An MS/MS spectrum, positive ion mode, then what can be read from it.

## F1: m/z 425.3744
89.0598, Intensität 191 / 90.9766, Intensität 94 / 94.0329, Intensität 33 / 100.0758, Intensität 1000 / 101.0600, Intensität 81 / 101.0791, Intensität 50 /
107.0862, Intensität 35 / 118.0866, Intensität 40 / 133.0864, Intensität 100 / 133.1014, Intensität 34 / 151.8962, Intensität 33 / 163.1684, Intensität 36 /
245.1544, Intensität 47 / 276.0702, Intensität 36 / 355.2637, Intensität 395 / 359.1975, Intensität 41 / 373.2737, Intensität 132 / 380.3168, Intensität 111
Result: Tentative composition C25H49N2O3+. Elutes at 6.1 min.
Annotated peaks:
- 380.3168: C23H42NO3+ (loss of C2H7N)
- 101.0600: C5H9O2+
- 100.0758: C5H10NO+

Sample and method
Sample origin: Homo sapiens
Acquired on: Q Exactive
Preparation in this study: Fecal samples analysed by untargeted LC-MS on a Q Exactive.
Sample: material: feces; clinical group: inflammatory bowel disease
Dataset: IBD Stool Samples Metabolomics
